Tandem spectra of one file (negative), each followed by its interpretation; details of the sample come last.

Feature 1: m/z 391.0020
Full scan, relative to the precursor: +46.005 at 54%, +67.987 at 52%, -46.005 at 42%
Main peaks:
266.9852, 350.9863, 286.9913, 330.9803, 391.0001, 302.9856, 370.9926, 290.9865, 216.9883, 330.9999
Mass differences fit HF to 370.9926, C2H4O2 to 330.9803. No confident formula. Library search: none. RT 9.2 min. Energy setting: 35.

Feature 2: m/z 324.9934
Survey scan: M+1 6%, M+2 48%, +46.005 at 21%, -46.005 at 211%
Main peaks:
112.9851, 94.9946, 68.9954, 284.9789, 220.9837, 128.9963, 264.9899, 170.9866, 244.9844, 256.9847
No confident formula. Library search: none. RT 7.4 min. Energy setting: 35.

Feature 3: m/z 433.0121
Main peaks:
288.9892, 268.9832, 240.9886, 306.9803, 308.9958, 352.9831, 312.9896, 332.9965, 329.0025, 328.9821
No confident formula. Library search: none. The spectrum may be mixed. RT 8.2 min. Energy setting: 35.

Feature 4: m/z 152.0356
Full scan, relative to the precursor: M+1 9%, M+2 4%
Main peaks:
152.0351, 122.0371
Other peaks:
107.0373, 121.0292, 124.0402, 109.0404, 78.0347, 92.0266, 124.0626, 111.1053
C7H6NO3-; most likely C7H7NO3 as [M-H]-. No structure assigned. RT 6.7 min. Energy setting: 35.

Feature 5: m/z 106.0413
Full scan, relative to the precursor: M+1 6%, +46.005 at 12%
Main peaks:
106.0408 [C5H4N3- precursor], 65.0142 [C3HN2- (C2H3N lost)], 64.0190 [C4H2N- (CH2N2 lost)]
Other peaks:
82.9955
Tentative composition C5H4N3-. May be an in-source fragment. RT 7.6 min. Energy setting: 35.

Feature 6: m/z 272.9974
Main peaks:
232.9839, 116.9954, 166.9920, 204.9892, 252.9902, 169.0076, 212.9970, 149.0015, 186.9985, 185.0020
Mass differences fit HF to 252.9902. No confident formula. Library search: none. The spectrum may be mixed. RT 7.3 min. Energy setting: 35.

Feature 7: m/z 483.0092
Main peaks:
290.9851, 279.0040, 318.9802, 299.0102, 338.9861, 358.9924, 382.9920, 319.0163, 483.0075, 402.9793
No confident formula. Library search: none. The spectrum may be mixed. RT 8.5 min. Energy setting: 35.

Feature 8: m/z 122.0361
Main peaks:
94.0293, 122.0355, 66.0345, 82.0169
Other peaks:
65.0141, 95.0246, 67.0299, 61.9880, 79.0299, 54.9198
C5H4N3O-; most likely C5H5N3O as [M-H]-. No structure assigned. The spectrum may be mixed. RT 6.2 min. Energy setting: 35.

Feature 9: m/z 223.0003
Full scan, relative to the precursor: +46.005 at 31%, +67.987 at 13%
Main peaks:
116.9953 [C5F3- (CH2F4O lost)], 182.9869, 202.9931 [C6HF6O- (HF lost)], 154.9922, 222.9995 [C6H2F7O- precursor]
Other peaks:
92.9954 [C3F3- (C3H2F4O lost)], 179.0119, 152.9964 [C5HF4O- (CHF3 lost)], 132.9904, 135.0047
C6H2F7O-; most likely C6H3F7O as [M-H]-. No structure assigned. RT 6.8 min. Energy setting: 35.

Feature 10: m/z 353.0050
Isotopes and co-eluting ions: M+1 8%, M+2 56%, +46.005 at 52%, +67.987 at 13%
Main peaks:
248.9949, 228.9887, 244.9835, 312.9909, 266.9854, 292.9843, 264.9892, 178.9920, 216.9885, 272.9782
No confident formula. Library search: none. RT 7.7 min. Energy setting: 35.

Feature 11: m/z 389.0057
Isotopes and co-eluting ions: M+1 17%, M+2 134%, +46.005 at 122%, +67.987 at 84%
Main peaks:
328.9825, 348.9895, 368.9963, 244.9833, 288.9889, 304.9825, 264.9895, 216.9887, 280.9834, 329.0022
Mass differences fit HF to 368.9963, C2H4O2 to 328.9825. No confident formula. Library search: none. RT 9.2 min. Energy setting: 35.

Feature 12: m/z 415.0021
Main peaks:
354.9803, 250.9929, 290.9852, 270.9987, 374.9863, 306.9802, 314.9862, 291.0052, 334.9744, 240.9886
Mass differences fit C2H4O2 to 354.9803. No confident formula. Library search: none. The spectrum may be mixed. RT 8.3 min. Energy setting: 35.

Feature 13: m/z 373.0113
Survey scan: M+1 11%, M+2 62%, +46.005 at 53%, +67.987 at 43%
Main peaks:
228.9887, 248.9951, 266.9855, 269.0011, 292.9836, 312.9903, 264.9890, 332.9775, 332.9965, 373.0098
Reads as metal adduct ion. RT 8.1 min. Energy setting: 35.

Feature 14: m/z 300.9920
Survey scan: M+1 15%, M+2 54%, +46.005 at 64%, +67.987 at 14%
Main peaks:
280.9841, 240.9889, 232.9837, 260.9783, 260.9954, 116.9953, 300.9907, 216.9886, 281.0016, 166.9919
Mass differences fit HF to 280.9841. No confident formula. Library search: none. RT 7.8 min. Energy setting: 35.

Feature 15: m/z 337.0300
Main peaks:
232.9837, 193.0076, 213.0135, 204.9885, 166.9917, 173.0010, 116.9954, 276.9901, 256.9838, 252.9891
No confident formula. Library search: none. The spectrum may be mixed. RT 7.4 min. Energy setting: 35.

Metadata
Sample origin: Homo sapiens
Mass spectrometer: Thermo Orbitrap Fusion Lumos Tribrid
This injection: clinical group: leukemia; material: pre-infusion CD19 CAR-T cells; method: reversed-phase negative mode; sample source: CAR-T cells; outcome: Long term responders
Study: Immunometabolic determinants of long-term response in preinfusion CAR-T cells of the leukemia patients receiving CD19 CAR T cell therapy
